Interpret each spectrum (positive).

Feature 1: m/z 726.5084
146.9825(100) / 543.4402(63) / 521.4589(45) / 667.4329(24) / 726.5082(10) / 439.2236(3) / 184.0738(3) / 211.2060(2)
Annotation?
Ion C38H74NNaO8P+, likely [M+Na]+ of C38H74NO8P; structure open. Class: Glycerophospholipids. Eluted at 995 s.

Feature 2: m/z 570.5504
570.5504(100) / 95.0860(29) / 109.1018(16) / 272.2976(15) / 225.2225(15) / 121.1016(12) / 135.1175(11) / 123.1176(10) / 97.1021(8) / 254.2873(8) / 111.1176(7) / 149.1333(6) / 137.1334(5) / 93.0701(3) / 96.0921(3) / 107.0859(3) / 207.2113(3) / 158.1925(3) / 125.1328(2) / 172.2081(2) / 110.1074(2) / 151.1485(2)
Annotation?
Tentative composition C35H72NO4+. This scan alone may not settle the call. Eluted at 996 s.

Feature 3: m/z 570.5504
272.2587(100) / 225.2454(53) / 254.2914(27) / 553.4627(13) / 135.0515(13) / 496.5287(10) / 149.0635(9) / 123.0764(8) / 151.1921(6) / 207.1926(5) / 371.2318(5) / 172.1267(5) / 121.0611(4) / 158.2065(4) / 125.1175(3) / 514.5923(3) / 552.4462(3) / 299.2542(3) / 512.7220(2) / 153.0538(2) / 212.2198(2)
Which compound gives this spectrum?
Tentative composition C35H72NO4+. This scan alone may not settle the call. Eluted at 997 s.

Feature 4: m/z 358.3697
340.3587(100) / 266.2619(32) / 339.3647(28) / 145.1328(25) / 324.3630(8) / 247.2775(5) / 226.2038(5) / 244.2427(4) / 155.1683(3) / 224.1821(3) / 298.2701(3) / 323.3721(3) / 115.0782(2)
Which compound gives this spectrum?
Ion C22H48NO2+, likely [M+H]+ of C22H47NO2; structure open. Eluted at 998 s.

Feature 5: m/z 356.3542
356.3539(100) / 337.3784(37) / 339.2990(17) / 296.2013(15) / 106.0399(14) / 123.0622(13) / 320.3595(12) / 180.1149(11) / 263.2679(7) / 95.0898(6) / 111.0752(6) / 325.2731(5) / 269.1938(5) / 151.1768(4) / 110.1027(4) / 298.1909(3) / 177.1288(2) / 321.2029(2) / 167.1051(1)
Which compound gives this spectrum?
The ion is C22H46NO2+. This scan alone may not settle the call. Eluted at 1000 s.

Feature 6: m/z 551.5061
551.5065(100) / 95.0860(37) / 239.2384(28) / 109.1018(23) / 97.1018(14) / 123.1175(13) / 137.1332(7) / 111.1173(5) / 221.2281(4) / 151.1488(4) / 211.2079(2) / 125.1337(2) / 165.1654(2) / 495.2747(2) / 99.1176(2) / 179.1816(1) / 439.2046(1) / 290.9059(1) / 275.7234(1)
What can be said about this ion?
The ion is C35H67O4+. Class: Glycerolipids. Eluted at 1004 s.

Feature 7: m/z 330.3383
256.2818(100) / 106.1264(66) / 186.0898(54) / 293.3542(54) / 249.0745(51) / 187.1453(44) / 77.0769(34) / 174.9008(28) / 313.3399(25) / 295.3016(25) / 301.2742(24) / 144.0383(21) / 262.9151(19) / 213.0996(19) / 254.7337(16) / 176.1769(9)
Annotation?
Tentative composition C20H44NO2+. This scan alone may not settle the call. Some main peaks are unassigned, so the spectrum may be mixed. Eluted at 1005 s.

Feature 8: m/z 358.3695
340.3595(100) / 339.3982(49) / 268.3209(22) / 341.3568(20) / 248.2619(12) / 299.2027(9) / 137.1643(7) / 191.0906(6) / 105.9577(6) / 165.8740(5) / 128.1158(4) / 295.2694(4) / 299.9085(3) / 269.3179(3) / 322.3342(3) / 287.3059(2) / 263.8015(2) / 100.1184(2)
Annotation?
Tentative composition C22H48NO2+. Eluted at 1008 s.

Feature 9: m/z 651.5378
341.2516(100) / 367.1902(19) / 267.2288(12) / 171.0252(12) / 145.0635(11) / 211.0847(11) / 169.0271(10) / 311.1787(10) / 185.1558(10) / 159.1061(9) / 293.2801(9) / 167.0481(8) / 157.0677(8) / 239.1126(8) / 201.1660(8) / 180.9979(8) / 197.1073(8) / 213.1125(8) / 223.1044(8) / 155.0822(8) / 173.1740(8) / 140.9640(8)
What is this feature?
The ion is C43H71O4+. This scan alone may not settle the call. Some main peaks are unassigned, so the spectrum may be mixed. Eluted at 1008 s.

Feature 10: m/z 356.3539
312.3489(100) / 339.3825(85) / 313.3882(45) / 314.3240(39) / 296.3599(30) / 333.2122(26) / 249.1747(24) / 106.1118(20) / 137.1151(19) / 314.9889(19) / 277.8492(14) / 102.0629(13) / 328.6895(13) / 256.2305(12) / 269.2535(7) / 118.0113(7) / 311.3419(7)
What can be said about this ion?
The ion is C22H46NO2+. This scan alone may not settle the call. Some main peaks are unassigned, so the spectrum may be mixed. Eluted at 1010 s.

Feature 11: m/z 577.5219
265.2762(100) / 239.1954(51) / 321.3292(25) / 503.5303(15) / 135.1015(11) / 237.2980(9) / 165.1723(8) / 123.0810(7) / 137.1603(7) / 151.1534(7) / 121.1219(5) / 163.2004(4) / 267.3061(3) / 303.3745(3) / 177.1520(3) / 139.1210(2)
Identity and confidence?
Tentative composition C37H69O4+. This scan alone may not settle the call. Some main peaks are unassigned, so the spectrum may be mixed. Eluted at 1013 s.

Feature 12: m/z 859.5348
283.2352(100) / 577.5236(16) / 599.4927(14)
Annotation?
Tentative composition C43H81NaO13P+. This scan alone may not settle the call. Some main peaks are unassigned, so the spectrum may be mixed. Eluted at 1013 s.

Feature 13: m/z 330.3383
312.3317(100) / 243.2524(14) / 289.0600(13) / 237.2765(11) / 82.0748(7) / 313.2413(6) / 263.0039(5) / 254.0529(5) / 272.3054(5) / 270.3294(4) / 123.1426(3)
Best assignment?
The ion is C20H44NO2+. This scan alone may not settle the call. Eluted at 1014 s.

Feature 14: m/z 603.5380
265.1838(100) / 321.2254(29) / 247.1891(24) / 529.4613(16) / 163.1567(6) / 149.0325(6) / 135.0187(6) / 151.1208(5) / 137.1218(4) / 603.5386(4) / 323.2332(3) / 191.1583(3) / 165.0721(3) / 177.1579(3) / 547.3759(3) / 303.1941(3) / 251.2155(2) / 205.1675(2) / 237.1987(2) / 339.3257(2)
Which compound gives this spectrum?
The ion is C39H71O4+. This scan alone may not settle the call. Some main peaks are unassigned, so the spectrum may be mixed. Eluted at 1017 s.

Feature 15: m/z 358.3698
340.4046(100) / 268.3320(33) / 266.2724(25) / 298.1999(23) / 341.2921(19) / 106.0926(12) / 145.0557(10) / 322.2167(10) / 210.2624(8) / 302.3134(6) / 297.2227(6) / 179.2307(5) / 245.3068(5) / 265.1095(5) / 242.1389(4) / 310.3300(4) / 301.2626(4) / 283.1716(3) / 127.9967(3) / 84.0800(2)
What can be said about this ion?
Tentative composition C22H48NO2+. Some main peaks are unassigned, so the spectrum may be mixed. Eluted at 1017 s.

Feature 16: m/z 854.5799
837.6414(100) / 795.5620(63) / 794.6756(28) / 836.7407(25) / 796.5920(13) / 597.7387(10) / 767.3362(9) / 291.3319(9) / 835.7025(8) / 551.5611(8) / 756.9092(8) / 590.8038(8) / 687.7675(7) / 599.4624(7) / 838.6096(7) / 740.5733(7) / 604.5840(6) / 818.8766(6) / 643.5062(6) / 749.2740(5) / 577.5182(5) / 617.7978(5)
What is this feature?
Tentative composition C43H85NO13P+. Eluted at 1020 s.

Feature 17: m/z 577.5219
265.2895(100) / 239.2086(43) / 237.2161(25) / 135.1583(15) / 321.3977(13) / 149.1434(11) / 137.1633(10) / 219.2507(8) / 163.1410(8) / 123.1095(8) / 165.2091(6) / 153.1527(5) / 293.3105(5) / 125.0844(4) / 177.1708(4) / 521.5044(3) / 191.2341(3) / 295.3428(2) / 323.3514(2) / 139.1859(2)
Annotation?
Tentative composition C37H69O4+. Some main peaks are unassigned, so the spectrum may be mixed. Eluted at 1022 s.

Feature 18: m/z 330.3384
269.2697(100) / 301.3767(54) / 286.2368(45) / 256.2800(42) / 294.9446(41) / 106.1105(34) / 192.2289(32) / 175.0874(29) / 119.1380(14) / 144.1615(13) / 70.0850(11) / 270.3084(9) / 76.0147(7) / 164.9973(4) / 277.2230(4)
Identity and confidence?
The ion is C20H44NO2+. This scan alone may not settle the call. Some main peaks are unassigned, so the spectrum may be mixed. Eluted at 1024 s.

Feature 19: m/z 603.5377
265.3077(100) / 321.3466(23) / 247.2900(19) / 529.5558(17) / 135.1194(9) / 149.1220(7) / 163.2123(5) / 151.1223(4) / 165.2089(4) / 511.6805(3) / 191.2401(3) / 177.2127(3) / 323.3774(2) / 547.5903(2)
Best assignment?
The ion is C39H71O4+. This scan alone may not settle the call. Some main peaks are unassigned, so the spectrum may be mixed. Eluted at 1026 s.

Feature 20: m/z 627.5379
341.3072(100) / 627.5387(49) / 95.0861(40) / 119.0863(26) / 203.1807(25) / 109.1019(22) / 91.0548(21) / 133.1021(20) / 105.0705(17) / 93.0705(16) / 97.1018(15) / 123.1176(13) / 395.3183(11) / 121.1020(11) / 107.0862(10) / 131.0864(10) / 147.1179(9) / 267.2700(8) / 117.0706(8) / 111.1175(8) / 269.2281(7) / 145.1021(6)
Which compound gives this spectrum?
Tentative composition C41H71O4+. Eluted at 1026 s.

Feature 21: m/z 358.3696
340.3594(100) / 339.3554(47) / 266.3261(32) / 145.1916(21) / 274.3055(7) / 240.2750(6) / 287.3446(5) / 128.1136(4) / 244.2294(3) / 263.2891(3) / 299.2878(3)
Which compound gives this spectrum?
Ion C22H48NO2+, likely [M+H]+ of C22H47NO2; structure open. Some main peaks are unassigned, so the spectrum may be mixed. Eluted at 1027 s.

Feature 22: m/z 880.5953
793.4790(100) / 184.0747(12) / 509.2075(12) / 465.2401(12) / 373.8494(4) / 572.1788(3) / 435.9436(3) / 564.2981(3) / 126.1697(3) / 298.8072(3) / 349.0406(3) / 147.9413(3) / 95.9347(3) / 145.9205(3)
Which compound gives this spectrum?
Tentative composition C45H87NO13P+. This scan alone may not settle the call. Eluted at 1029 s.

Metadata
Sample origin: Homo sapiens
Acquired on: LTQ Orbitrap Velos
Time: 48 h
Strain: HEK293T
Treatment: viral protein NSP11 plasmid
Material: cells
Study: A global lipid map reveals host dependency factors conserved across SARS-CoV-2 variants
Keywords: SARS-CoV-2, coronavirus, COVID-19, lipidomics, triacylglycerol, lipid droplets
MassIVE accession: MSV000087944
